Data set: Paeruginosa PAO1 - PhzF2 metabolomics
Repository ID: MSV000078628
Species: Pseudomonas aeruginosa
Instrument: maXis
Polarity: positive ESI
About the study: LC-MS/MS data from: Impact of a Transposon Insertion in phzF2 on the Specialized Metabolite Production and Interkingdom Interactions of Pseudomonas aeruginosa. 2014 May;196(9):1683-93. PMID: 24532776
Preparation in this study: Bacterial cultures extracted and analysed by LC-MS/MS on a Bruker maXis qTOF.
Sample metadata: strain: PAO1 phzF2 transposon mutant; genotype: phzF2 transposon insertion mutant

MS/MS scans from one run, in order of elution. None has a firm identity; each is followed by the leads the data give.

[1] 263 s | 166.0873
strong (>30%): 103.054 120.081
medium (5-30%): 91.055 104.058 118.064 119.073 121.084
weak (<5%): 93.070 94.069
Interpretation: Likely Phenylalanine, NC(Cc1ccccc1)C(=O)O (C9H11NO2, [M+H]+). Likely class: Carboxylic acids and derivatives. This scan alone may not settle the call. Estimated probability 0.89.
Chance of each structure for C9H11NO2 [M+H]+: Phenylalanine, NC(Cc1ccccc1)C(=O)O, p=0.89 | something else, p=0.11
Peak formulas, by exact mass: 93.070 C7H9+ from *Cc1ccccc1 | 103.054 C8H7+ | 118.064 C8H8N+ | 120.081 C8H10N+ phenylalanine immonium

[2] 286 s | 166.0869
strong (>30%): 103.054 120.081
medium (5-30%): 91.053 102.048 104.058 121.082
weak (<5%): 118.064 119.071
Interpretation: Mass differences fit CH2O2 to 120.081, C2H5NO2 to 91.053. Candidate ion formulas, none certain: C9H12NO2+ 0.76. If right, neutral C9H11NO2, [M+H]+. If C9H12NO2+: peaks explained: 120.081 C8H10N+, 103.054 C8H7+. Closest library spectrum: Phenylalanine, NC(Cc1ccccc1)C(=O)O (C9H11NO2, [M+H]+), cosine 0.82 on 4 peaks; too weak to name it.

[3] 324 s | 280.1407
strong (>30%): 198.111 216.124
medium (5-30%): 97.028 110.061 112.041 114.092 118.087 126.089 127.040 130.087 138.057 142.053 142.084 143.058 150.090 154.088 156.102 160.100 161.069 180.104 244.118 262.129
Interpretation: Mass differences fit H2O to 262.129, 2 H2O to 244.118, CH2O2 + H2O to 216.124, C6H10O5 to 118.087.

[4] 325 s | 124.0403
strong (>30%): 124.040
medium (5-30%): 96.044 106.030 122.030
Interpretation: C6H6NO2+; most likely C6H5NO2 as [M+H]+. No structure assigned.

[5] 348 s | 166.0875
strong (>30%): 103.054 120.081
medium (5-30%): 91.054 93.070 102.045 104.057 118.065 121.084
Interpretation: [M+H]+ of C9H11NO2; best candidate, uncertain: Phenylalanine, NC(Cc1ccccc1)C(=O)O. Estimated probability 0.51.
Chance of each structure for C9H11NO2 [M+H]+: Phenylalanine, NC(Cc1ccccc1)C(=O)O, p=0.51 | something else, p=0.49
Peak formulas, by exact mass: 91.054 C7H7+ | 93.070 C7H9+ | 103.054 C8H7+ | 118.065 C8H8N+ | 120.081 C8H10N+

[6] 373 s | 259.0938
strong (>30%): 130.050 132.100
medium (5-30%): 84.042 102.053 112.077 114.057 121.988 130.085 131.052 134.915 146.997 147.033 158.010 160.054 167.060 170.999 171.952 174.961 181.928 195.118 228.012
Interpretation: The ion at 130.050 would be the monomer if this is a proton-bound dimer. Mass differences fit C5H7NO3 to 130.050.

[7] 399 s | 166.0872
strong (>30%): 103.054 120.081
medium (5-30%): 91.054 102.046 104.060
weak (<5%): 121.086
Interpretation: Likely Phenylalanine, NC(Cc1ccccc1)C(=O)O (C9H11NO2, [M+H]+). Likely class: Carboxylic acids and derivatives. This scan alone may not settle the call. Estimated probability 0.89.
Chance of each structure for C9H11NO2 [M+H]+: Phenylalanine, NC(Cc1ccccc1)C(=O)O, p=0.89 | something else, p=0.11
Peak formulas, by exact mass: 91.054 C7H7+ benzyl/tropylium | 103.054 C8H7+ | 120.081 C8H10N+ phenylalanine immonium

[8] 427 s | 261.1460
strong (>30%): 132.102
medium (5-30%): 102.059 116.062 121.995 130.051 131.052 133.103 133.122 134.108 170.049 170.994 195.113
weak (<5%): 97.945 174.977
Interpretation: C11H21N2O5+; most likely C11H20N2O5 as [M+H]+. No structure assigned. Estimated probability 0.76.
Chance of each structure for C11H20N2O5 [M+H]+: gamma-Glutamylleucine, CC(C)CC(NC(=O)CCC(N)C(=O)O)C(=O)O, p=0.13 | 2-[[(4S)-4-amino-4-carboxybutanoyl]amino]hexanoic acid, CCCCC(NC(=O)CCC(N)C(=O)O)C(=O)O, p=0.12 | gamma-Glu-Ile, CCC(C)C(NC(=O)CCC(N)C(=O)O)C(=O)O, p=0.07 | something else, p=0.68
Peak formulas, by exact mass: 132.102 C6H14NO2+ | 133.122 C7H17O2+ | 195.113 C10H15N2O2+

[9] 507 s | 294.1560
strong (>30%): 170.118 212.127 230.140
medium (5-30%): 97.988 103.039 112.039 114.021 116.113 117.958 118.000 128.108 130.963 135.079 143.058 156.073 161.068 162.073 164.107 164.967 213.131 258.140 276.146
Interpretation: C12H24NO7+; most likely C12H23NO7 as [M+H]+. No structure assigned.

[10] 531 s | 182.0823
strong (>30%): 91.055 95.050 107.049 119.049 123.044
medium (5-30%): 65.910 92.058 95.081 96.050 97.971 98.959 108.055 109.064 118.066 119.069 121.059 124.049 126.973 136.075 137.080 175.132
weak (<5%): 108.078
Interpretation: [M+H]+ of C9H11NO3; best candidate, uncertain: Tyrosine, NC(Cc1ccc(O)cc1)C(=O)O. Likely class: Carboxylic acids and derivatives. Estimated probability 0.59.
Chance of each structure for C9H11NO3 [M+H]+: Tyrosine, NC(Cc1ccc(O)cc1)C(=O)O, p=0.59 | something else, p=0.41
Peak formulas, by exact mass: 91.055 C7H7+ | 95.050 C6H7O+ | 107.049 C7H7O+ | 109.064 C7H9O+ | 118.066 C8H8N+ | 119.049 C8H7O+ | 123.044 C7H7O2+ | 136.075 C8H10NO+

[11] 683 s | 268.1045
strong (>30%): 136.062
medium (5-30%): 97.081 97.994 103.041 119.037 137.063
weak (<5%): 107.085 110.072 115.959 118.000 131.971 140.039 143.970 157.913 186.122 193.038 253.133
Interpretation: [M+H]+ of C10H13N5O4; best candidate, uncertain: Adenosine, Nc1ncnc2c1ncn2C1OC(CO)C(O)C1O. This scan alone may not settle the call. Estimated probability 0.52.
Chance of each structure for C10H13N5O4 [M+H]+: Adenosine, Nc1ncnc2c1ncn2C1OC(CO)C(O)C1O, p=0.52 | Nc1ncnc2c1ncn2C(CO)OC(C=O)CO, p=0.07 | something else, p=0.41
Peak formulas, by exact mass: 119.037 C7H5NO+• | 136.062 C5H6N5+

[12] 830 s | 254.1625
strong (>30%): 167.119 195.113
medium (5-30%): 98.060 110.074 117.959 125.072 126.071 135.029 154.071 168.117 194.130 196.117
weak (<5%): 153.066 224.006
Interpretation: Best ion formula, uncertain: C10H24NO6+. The call may need more than this one scan. Some main peaks are unassigned, so the spectrum may be mixed.

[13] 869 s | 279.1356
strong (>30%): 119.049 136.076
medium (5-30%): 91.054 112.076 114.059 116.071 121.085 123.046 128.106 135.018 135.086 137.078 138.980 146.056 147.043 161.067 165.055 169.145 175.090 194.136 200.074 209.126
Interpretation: C14H19N2O4+; most likely C14H18N2O4 as [M+H]+. No structure assigned. Likely class: Carboxylic acids and derivatives. Estimated probability 0.88.
Peak formulas, by exact mass: 91.054 C7H7+ | 112.076 C6H10NO+ | 116.071 C5H10NO2+ | 119.049 C8H7O+ | 128.106 C7H14NO+ | 136.076 C8H10NO+ | 165.055 C9H9O3+

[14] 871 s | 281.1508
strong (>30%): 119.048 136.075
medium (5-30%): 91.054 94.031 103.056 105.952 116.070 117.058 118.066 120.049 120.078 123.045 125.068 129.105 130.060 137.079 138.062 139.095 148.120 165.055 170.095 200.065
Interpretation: C14H21N2O4+; most likely C14H20N2O4 as [M+H]+. No structure assigned. Likely class: Carboxylic acids and derivatives. Estimated probability 0.90.
Peak formulas, by exact mass: 91.054 C7H7+ | 116.070 C5H10NO2+ | 119.048 C8H7O+ | 136.075 C8H10NO+ | 165.055 C9H9O3+

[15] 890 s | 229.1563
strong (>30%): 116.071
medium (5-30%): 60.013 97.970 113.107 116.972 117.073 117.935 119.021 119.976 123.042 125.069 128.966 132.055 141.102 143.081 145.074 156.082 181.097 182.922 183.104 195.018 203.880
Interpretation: Best ion formula, uncertain: C11H21N2O3+. Estimated probability 0.56.
Peak formulas, by exact mass: 113.107 C6H13N2+ | 116.071 C5H10NO2+ | 141.102 C7H13N2O+ | 143.081 C6H11N2O2+ | 181.097 C9H13N2O2+

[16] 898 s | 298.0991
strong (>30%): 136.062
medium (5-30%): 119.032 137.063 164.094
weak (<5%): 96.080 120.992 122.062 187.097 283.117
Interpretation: [M+H]+ of C11H15N5O3S; probably 5'-methylthioadenosine, CSCC1OC(n2cnc3c(N)ncnc32)C(O)C1O or a near isomer. Estimated probability 0.83.
Chance of each structure for C11H15N5O3S [M+H]+: 5'-methylthioadenosine, CSCC1OC(n2cnc3c(N)ncnc32)C(O)C1O, p=0.48 | CC1(n2cnc3c(N)ncnc32)OC(CO)C(O)C1S, p=0.04 | something else, p=0.48
Peak formulas, by exact mass: 96.080 C6H10N+ | 136.062 C5H6N5+ | 164.094 C7H10N5+ | 187.097 C10H11N4+

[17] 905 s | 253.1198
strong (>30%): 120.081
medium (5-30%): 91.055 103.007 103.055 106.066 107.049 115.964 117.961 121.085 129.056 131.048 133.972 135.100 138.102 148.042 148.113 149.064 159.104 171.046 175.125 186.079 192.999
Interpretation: C12H17N2O4+; most likely C12H16N2O4 as [M+H]+. No structure assigned. Likely class: Carboxylic acids and derivatives. Estimated probability 0.84.
Peak formulas, by exact mass: 91.055 C7H7+ | 103.055 C8H7+ | 107.049 C7H7O+ | 120.081 C8H10N+ | 131.048 C9H7O+ | 159.104 C11H13N+•

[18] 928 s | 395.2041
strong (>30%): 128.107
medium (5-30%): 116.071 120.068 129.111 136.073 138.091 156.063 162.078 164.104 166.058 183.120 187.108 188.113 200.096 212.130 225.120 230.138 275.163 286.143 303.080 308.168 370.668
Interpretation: Not annotated.

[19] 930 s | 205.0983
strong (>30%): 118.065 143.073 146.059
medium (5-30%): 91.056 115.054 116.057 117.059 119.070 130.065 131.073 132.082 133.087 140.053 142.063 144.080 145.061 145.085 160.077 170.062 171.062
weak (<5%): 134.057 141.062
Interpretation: C11H13N2O2+; most likely C11H12N2O2 as [M+H]+. No structure assigned. This scan alone may not settle the call. Estimated probability 0.92.
Chance of each structure for C11H12N2O2 [M+H]+: Tryptophan, NC(Cc1c[nH]c2ccccc12)C(=O)O, p=0.30 | something else, p=0.70
Peak formulas, by exact mass: 115.054 C9H7+ | 118.065 C8H8N+ | 130.065 C9H8N+ | 132.082 C9H10N+ | 143.073 C10H9N+• | 144.080 C10H10N+ | 146.059 C9H8NO+

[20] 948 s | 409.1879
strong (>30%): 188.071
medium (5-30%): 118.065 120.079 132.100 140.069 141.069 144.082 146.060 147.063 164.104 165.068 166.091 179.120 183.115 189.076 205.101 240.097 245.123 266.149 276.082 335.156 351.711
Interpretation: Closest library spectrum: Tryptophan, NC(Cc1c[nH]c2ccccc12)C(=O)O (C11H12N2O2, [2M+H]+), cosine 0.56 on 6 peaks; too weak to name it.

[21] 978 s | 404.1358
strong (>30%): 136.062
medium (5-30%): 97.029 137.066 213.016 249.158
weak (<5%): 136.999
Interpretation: [M+H]+ of C14H22N5O7P; a weak lead is B-Factor, CCCCOP(=O)(O)OC1C(CO)OC(n2cnc3c(N)ncnc32)C1O or something close to it. Likely class: Purine nucleotides. Estimated probability 0.51.
Chance of each structure for C14H22N5O7P [M+H]+: B-Factor, CCCCOP(=O)(O)OC1C(CO)OC(n2cnc3c(N)ncnc32)C1O, p=0.25 | something else, p=0.75
Peak formulas, by exact mass: 97.029 C5H5O2+ | 136.062 C5H6N5+ | 136.999 C3H6O4P+ | 213.016 C5H10O7P+

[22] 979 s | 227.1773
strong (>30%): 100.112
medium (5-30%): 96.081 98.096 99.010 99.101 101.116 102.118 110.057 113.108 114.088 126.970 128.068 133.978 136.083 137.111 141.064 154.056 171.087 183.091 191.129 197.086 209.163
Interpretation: Best ion formula, uncertain: C12H23N2O2+. Estimated probability 0.52.
Peak formulas, by exact mass: 96.081 C6H10N+ | 98.096 C6H12N+ | 100.112 C6H14N+ | 113.108 C6H13N2+
